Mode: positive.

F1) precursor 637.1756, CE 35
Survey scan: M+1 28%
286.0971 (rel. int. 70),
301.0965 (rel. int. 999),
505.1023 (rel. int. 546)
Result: Ion formula C29H33O16+; adduct and structure open. A better scan would help confirm this. Some main peaks are unassigned, so the spectrum may be mixed. Observed at 3179 s.

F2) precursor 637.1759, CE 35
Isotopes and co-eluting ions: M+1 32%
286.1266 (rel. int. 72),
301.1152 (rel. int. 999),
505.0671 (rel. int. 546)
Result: Tentative composition C29H33O16+. A better scan would help confirm this. Observed at 3177 s.

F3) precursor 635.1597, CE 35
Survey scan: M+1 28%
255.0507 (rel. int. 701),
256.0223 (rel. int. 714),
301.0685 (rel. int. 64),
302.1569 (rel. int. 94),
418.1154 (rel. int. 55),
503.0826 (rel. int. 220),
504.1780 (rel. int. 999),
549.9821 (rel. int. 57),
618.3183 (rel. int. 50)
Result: Likely formula C29H30O16 ([M+H]+, ion C29H31O16+). A better scan would help confirm this. Estimated probability 0.74. Observed at 3230 s.
Peaks: 255.0507 C11H11O7+; 256.0223 C10H8O8+•; 503.0826 C23H19O13+

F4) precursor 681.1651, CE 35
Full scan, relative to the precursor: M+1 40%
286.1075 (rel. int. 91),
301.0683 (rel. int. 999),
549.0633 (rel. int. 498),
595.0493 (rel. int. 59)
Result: Tentative composition C30H33O18+. A better scan would help confirm this. Observed at 3202 s.

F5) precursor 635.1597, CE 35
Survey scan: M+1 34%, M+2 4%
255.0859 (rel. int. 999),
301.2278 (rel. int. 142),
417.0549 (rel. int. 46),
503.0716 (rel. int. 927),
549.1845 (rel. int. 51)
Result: Ion formula C29H31O16+; adduct and structure open. A better scan would help confirm this. Observed at 3232 s.

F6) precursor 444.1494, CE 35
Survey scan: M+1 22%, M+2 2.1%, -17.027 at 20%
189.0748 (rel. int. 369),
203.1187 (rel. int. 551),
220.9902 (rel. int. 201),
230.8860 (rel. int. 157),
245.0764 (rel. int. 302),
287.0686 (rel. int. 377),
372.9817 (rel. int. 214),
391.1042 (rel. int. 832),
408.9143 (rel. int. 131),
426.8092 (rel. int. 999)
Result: Ion formula C19H26NO11+; adduct and structure open. A better scan would help confirm this. Some main peaks are unassigned, so the spectrum may be mixed. Observed at 3190 s.

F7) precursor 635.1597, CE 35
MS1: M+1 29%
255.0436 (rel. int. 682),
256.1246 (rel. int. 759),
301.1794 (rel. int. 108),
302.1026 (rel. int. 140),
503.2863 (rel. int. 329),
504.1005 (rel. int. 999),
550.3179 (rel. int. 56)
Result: Likely formula C29H30O16 ([M+H]+, ion C29H31O16+). A better scan would help confirm this. Estimated probability 0.74. Observed at 3234 s.
Peaks: 256.1246 C20H16+•; 301.1794 C19H25O3+

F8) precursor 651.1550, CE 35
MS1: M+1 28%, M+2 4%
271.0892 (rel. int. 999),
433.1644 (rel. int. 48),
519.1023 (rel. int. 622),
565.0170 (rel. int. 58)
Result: Ion formula C29H31O17+; adduct and structure open. A better scan would help confirm this. Some main peaks are unassigned, so the spectrum may be mixed. Observed at 3205 s.

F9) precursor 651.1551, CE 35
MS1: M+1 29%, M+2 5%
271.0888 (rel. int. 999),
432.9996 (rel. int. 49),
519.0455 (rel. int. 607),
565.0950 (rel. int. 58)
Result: Ion formula C29H31O17+; adduct and structure open. A better scan would help confirm this. Some main peaks are unassigned, so the spectrum may be mixed. Observed at 3227 s.

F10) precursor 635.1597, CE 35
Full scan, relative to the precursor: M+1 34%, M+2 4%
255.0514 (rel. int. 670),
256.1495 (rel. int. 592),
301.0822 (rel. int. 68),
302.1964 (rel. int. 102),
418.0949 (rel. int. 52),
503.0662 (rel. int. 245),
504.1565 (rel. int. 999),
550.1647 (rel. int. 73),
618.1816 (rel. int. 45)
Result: Ion formula C29H31O16+; adduct and structure open. A better scan would help confirm this. Some main peaks are unassigned, so the spectrum may be mixed. Observed at 3232 s.

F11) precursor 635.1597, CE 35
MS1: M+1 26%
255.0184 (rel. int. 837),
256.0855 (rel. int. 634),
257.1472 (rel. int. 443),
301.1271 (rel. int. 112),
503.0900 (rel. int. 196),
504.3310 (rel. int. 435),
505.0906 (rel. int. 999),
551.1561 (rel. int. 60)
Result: Ion formula C29H31O16+; adduct and structure open. A better scan would help confirm this. Some main peaks are unassigned, so the spectrum may be mixed. Observed at 3209 s.

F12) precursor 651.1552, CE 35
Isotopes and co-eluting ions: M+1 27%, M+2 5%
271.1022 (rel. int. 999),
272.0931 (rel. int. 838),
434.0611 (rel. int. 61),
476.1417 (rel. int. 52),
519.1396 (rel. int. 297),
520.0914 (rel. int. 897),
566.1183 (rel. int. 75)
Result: Ion formula C29H31O17+; adduct and structure open. A better scan would help confirm this. Some main peaks are unassigned, so the spectrum may be mixed. Observed at 3185 s.

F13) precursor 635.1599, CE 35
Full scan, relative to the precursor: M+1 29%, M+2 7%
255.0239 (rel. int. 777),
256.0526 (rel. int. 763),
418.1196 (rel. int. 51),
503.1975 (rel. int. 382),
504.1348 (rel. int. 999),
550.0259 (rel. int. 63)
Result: Ion formula C29H31O16+; adduct and structure open. A better scan would help confirm this. Some main peaks are unassigned, so the spectrum may be mixed. Observed at 3205 s.

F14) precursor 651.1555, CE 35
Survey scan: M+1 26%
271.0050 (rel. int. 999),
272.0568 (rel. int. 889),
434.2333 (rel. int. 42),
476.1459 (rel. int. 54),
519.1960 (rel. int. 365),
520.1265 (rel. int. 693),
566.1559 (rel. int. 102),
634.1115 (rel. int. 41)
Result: Ion formula C29H31O17+; adduct and structure open. A better scan would help confirm this. Some main peaks are unassigned, so the spectrum may be mixed. Observed at 3216 s.

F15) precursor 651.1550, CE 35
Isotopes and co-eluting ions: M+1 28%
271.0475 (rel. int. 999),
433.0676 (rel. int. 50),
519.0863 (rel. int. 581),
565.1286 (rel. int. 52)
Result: Ion formula C29H31O17+; adduct and structure open. A better scan would help confirm this. Observed at 3203 s.

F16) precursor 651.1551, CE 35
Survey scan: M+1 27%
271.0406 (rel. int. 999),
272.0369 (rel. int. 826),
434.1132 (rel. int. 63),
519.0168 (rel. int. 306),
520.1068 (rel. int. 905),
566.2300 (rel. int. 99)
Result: Ion formula C29H31O17+; adduct and structure open. A better scan would help confirm this. Estimated probability 0.98. Observed at 3212 s.
Peaks: 520.1068 C20H24O16+•

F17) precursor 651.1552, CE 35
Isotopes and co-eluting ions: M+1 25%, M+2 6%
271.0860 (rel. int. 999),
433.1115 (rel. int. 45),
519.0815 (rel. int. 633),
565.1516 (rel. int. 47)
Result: Ion formula C29H31O17+; adduct and structure open. A better scan would help confirm this. Some main peaks are unassigned, so the spectrum may be mixed. Observed at 3176 s.

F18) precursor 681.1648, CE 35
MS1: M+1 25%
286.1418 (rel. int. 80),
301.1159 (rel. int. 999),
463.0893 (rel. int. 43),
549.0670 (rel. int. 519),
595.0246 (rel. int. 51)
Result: Ion formula C30H33O18+; adduct and structure open. A better scan would help confirm this. Observed at 3217 s.

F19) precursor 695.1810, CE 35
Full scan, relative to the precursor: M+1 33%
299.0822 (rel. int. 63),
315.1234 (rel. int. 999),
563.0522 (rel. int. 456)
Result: Candidate ion formulas, none certain: C25H36N4O17P+ (92% of fragment height). Observed at 3176 s.

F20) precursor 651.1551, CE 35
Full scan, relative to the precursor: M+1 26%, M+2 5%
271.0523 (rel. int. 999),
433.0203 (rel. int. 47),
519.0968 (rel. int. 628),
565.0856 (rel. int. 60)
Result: Ion formula C29H31O17+; adduct and structure open. A better scan would help confirm this. Observed at 3231 s.

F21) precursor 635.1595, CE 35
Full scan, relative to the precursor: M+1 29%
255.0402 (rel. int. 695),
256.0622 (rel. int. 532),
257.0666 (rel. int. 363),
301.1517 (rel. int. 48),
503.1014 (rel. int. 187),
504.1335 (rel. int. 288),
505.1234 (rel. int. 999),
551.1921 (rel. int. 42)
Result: Ion formula C29H31O16+; adduct and structure open. A better scan would help confirm this. Observed at 3212 s.

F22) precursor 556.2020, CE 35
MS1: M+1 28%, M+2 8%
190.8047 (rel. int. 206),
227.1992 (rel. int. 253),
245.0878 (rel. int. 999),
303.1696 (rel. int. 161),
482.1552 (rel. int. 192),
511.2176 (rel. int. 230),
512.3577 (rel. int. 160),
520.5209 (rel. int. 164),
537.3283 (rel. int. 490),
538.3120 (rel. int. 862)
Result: Tentative composition C25H34NO13+. A better scan would help confirm this. Some main peaks are unassigned, so the spectrum may be mixed. Observed at 3232 s.

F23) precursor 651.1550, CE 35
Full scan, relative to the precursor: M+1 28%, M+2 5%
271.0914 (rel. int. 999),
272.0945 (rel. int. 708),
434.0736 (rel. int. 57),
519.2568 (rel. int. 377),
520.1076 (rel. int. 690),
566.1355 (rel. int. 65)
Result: Ion formula C29H31O17+; adduct and structure open. A better scan would help confirm this. Some main peaks are unassigned, so the spectrum may be mixed. Observed at 3190 s.

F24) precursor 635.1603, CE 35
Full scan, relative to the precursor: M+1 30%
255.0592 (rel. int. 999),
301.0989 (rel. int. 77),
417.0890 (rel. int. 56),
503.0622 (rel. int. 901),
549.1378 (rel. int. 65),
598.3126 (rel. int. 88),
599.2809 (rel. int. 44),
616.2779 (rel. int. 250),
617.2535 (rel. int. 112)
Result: Ion formula C29H31O16+; adduct and structure open. A better scan would help confirm this. Some main peaks are unassigned, so the spectrum may be mixed. Observed at 3201 s.

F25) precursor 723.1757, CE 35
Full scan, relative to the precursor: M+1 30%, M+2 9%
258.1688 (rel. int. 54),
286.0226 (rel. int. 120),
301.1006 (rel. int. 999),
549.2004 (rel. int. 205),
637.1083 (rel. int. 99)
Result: Candidate ion formulas, none certain: C37H31N4O10S+ (91% of fragment height). Observed at 3177 s.

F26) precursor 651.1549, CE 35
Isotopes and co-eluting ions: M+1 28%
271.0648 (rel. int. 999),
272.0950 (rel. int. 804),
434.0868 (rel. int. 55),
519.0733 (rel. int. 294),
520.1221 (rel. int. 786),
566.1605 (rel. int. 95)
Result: Ion formula C29H31O17+; adduct and structure open. A better scan would help confirm this. Estimated probability 0.98. Observed at 3188 s.
Peaks: 271.0648 C8H15O10+; 520.1221 C24H24O13+•

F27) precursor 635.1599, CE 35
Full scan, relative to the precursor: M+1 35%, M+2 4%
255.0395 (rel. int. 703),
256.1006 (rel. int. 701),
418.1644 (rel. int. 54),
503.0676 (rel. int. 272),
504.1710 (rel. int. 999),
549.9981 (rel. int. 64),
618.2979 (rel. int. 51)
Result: Ion formula C29H31O16+; adduct and structure open. A better scan would help confirm this. Some main peaks are unassigned, so the spectrum may be mixed. Observed at 3203 s.

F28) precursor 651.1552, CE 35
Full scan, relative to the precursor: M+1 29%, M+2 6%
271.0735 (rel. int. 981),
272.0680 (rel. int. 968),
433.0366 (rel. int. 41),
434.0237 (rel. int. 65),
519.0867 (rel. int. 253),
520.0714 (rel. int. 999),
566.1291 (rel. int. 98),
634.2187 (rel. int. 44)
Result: Ion formula C29H31O17+; adduct and structure open. A better scan would help confirm this. Estimated probability 0.98. Observed at 3214 s.
Peaks: 272.0680 C15H12O5+•; 520.0714 C19H20O17+•

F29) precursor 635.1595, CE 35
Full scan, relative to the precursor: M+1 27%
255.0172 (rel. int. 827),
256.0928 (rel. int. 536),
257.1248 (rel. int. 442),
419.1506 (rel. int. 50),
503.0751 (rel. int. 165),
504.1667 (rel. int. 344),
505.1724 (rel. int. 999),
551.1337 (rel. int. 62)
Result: Ion formula C29H31O16+; adduct and structure open. A better scan would help confirm this. Observed at 3214 s.

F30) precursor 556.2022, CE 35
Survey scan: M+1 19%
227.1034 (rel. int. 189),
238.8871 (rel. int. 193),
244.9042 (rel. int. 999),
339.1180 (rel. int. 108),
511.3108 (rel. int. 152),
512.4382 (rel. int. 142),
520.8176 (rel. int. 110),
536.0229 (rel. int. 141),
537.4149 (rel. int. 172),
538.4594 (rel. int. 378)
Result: Tentative composition C25H34NO13+. A better scan would help confirm this. Some main peaks are unassigned, so the spectrum may be mixed. Observed at 3233 s.

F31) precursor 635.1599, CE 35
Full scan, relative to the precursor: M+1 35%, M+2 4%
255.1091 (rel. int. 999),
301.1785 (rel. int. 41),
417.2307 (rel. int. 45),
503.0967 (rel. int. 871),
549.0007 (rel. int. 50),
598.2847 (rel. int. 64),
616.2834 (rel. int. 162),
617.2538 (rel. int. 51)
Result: Ion formula C29H31O16+; adduct and structure open. A better scan would help confirm this. Observed at 3203 s.

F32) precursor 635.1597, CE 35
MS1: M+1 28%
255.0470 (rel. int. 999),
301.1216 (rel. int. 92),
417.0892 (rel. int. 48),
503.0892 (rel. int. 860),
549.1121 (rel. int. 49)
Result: Ion formula C29H31O16+; adduct and structure open. A better scan would help confirm this. Some main peaks are unassigned, so the spectrum may be mixed. Observed at 3229 s.

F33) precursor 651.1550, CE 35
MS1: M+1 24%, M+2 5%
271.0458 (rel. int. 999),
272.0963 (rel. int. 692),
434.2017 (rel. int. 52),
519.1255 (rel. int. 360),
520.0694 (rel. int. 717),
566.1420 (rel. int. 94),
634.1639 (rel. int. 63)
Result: Ion formula C29H31O17+; adduct and structure open. A better scan would help confirm this. Estimated probability 0.98. Observed at 3239 s.
Peaks: 271.0458 C11H11O8+; 520.0694 C19H20O17+•

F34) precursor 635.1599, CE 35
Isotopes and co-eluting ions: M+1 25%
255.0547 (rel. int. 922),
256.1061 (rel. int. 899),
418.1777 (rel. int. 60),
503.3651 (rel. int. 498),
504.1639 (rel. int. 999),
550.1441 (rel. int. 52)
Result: Ion formula C29H31O16+; adduct and structure open. A better scan would help confirm this. Some main peaks are unassigned, so the spectrum may be mixed. Observed at 3207 s.

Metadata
Listed for the study as a whole: Petroselinum crispum, blank sample
Acquired on: LTQ-FT (Thermo Fisher Scientific)
This injection: treatment: greenhouse grown, 34S labeled; organism: Petroselinum crispum; tissue: shoot; cultivar: Paramount
Dataset: LC-MS analysis of parsley
